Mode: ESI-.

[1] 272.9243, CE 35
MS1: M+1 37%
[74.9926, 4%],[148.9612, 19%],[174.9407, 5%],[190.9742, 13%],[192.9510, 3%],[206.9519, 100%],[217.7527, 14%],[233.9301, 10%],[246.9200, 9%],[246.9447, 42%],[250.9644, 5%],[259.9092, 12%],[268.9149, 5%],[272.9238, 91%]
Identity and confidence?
Likely inorganic or metal-containing ion. Retention 17.4 min.

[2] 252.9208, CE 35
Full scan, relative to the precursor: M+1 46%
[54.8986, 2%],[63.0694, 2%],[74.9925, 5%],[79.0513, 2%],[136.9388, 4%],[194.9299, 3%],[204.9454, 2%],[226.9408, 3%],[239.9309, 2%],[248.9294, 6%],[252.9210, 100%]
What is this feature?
Likely inorganic or metal-containing ion. Retention 17.2 min.

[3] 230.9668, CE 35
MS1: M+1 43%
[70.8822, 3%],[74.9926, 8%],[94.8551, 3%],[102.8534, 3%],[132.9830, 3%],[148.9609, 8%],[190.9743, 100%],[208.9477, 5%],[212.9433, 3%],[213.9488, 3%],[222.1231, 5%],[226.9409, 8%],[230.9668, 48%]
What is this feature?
Likely inorganic or metal-containing ion. Retention 16.8 min.

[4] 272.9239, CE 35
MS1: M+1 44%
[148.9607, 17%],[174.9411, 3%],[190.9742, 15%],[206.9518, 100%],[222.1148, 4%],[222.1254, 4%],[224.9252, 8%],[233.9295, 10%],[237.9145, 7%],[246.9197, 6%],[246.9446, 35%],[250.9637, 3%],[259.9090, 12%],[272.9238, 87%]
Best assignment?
Likely inorganic or metal-containing ion. Retention 17.0 min.

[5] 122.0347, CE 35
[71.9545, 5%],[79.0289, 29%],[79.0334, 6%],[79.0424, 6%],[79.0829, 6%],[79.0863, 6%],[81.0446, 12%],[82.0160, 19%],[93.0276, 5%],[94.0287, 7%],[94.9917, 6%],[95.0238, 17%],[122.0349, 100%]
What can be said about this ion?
Losses from the precursor: HCN to 95.0238, HNCO to 79.0289. Retention 17.2 min.

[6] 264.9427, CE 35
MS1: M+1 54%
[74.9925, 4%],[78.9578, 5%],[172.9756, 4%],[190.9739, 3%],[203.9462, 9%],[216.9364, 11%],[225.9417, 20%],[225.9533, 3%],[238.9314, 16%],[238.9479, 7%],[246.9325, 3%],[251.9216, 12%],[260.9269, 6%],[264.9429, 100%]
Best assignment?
Likely inorganic or metal-containing ion. Retention 16.7 min.

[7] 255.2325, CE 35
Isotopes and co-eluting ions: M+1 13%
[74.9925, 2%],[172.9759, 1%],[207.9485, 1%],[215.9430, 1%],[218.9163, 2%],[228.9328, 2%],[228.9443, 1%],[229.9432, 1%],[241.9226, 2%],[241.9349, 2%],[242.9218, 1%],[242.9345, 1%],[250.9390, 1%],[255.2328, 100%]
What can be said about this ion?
Ion formula C16H31O2-; adduct and structure open. Retention 17.0 min.

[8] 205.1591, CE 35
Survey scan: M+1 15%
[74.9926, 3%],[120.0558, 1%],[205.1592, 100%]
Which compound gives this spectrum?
Tentative composition C14H21O-. This scan alone may not settle the call. Retention 16.7 min.

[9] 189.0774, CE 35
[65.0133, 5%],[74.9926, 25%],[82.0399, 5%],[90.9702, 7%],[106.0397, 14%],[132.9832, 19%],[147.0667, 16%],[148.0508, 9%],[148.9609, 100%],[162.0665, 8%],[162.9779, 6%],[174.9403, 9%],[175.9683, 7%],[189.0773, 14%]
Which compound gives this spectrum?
Losses from the precursor: C2H2O to 147.0667. Fragments with one fitting formula: 147.0667 C6H11O4-. Retention 17.4 min.

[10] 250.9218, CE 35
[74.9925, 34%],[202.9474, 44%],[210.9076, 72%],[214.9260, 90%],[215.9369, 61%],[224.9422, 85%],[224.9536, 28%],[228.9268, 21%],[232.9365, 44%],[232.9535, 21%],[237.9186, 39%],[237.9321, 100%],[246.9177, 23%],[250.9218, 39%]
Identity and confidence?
Likely inorganic or metal-containing ion. Retention 16.7 min.

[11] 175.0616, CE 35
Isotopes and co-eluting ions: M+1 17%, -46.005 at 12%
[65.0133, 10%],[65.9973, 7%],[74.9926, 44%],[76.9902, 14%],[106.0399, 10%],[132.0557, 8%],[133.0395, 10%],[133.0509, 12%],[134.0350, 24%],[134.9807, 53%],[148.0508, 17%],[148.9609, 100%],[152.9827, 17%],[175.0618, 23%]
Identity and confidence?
Tentative composition C7H11O5-. Some main peaks are unassigned, so the spectrum may be mixed. Retention 16.9 min.

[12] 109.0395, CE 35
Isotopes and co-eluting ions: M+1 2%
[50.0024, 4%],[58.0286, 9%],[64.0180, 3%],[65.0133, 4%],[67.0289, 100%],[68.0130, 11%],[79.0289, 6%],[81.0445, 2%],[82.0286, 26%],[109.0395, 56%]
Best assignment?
Losses from the precursor: HCN to 82.0286, C2H2O to 67.0289. Retention 17.3 min.

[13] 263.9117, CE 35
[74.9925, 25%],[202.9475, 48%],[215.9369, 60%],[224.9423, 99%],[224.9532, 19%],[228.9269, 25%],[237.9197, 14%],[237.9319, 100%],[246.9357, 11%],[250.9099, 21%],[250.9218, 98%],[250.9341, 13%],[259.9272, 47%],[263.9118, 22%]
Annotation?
Likely inorganic or metal-containing ion. Retention 17.4 min.

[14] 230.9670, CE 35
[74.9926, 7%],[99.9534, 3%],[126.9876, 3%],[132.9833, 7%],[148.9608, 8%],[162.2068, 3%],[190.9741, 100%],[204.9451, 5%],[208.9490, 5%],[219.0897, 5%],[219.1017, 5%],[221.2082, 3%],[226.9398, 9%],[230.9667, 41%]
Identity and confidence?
Likely inorganic or metal-containing ion. Retention 17.4 min.

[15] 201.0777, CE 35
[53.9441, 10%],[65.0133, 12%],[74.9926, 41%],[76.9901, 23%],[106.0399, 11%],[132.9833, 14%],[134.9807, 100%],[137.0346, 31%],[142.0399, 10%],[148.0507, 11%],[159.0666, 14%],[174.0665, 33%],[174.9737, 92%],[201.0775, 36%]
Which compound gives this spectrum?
Losses from the precursor: HCN to 174.0665, C2H2O to 159.0666. Fragments with one fitting formula: 159.0666 C7H11O4-. Retention 16.8 min.

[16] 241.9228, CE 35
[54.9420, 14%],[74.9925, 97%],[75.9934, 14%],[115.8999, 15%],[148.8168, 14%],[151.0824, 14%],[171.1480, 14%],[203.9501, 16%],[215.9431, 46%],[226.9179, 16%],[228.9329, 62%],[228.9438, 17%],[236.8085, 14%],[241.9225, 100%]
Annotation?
Likely inorganic or metal-containing ion. Retention 16.7 min.

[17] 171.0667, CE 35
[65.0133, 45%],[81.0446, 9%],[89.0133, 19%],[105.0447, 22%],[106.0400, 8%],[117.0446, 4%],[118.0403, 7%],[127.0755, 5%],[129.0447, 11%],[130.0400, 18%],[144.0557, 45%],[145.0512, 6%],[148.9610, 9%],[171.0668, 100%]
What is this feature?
Losses from the precursor: HCN to 144.0557. Fragments with one fitting formula: 145.0512 C6H9O4-. Retention 17.4 min.

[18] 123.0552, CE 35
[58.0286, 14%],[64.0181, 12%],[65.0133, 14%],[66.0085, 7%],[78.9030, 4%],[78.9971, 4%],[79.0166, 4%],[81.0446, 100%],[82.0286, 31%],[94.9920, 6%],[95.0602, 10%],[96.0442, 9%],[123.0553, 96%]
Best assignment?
Losses from the precursor: CO to 95.0602, C2H2O to 81.0446. Retention 16.7 min.

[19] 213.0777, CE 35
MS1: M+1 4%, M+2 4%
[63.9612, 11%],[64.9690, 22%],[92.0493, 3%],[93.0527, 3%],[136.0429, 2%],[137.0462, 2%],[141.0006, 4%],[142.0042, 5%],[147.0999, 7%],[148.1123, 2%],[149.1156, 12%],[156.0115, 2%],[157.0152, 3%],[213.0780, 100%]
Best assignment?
Losses from the precursor: C4H8 to 157.0152. Fragments with one fitting formula: 157.0152 C6H5O5-. Retention 16.8 min.

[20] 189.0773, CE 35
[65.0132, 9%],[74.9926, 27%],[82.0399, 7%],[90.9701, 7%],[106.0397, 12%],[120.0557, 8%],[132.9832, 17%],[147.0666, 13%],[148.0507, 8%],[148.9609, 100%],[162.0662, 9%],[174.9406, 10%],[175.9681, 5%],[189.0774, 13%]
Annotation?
Losses from the precursor: C2H2O to 147.0666. Fragments with one fitting formula: 147.0666 C6H11O4-. Retention 17.1 min.

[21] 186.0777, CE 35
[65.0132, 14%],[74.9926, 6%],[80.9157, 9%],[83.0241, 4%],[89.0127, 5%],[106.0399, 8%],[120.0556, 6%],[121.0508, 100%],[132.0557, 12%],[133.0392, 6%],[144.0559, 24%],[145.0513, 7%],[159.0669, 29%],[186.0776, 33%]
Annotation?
Ion formula C9H8N5-; adduct and structure open. This scan alone may not settle the call. Retention 17.3 min.

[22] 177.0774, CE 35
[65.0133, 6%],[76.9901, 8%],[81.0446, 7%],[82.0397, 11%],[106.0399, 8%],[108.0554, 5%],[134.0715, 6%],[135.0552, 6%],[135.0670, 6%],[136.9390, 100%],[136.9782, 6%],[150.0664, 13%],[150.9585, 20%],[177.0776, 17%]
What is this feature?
Losses from the precursor: HCN to 150.0664. Fragments with one fitting formula: 135.0670 C5H11O4-. Retention 16.8 min.

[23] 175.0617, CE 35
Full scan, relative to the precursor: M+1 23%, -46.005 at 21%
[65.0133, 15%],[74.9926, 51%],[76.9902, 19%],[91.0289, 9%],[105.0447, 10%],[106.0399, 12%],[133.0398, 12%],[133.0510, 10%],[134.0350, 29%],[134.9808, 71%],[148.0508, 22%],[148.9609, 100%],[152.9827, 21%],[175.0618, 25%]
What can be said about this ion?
Losses from the precursor: HCN to 148.0508, C2H2O to 133.0510. Fragments with one fitting formula: 133.0510 C5H9O4-. Retention 17.4 min.

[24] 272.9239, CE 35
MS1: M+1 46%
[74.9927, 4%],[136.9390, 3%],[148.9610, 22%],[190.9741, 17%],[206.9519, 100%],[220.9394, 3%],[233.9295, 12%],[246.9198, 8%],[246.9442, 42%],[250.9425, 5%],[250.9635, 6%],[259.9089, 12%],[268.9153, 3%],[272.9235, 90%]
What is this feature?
Likely inorganic or metal-containing ion. Retention 16.7 min.

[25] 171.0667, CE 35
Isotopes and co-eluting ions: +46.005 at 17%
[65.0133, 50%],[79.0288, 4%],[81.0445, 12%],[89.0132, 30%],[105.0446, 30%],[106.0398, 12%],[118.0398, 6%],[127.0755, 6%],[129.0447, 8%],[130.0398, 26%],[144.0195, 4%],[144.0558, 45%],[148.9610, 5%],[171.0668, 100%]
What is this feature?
Tentative composition C9H7N4-. The call may need more than this one scan. Retention 16.6 min.

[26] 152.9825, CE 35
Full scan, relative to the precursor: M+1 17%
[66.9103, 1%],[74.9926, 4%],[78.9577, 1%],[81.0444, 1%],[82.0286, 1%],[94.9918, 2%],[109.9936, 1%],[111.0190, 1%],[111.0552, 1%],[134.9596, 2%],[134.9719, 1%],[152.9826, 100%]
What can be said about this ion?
Tentative composition C6HO5-. Possibly formed in the source. Retention 16.7 min.

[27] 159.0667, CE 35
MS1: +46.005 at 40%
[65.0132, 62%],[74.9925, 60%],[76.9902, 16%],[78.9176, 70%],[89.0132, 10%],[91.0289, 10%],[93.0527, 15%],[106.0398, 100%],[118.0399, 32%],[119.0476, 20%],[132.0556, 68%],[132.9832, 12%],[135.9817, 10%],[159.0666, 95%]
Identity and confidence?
Losses from the precursor: HCN to 132.0556. Retention 17.1 min.

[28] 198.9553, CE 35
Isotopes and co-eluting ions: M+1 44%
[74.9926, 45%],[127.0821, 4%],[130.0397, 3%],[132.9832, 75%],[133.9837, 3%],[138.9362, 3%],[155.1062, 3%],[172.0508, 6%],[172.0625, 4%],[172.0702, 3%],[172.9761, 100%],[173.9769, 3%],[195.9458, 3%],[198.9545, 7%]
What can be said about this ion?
Likely inorganic or metal-containing ion. Retention 16.9 min.

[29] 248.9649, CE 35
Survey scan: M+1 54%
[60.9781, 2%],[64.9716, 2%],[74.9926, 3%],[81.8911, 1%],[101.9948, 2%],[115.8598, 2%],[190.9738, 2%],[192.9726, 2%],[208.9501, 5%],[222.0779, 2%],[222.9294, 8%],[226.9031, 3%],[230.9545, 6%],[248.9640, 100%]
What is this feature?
Likely inorganic or metal-containing ion. Retention 17.0 min.

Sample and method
Instrument: Q Exactive
Study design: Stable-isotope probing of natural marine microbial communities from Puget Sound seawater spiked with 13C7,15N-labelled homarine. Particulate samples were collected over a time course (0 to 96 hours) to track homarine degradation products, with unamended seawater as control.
Time: 0 hours
Treatment: 13C7,15N-labelled homarine
Setting: Puget Sound seawater, 8 m depth, summer
Method: HILIC negative mode DDA
Dose: 90 nM
Material: marine particulate matter on filter
Latitude and longitude as deposited: 48.15 N, 123.01 W
Study: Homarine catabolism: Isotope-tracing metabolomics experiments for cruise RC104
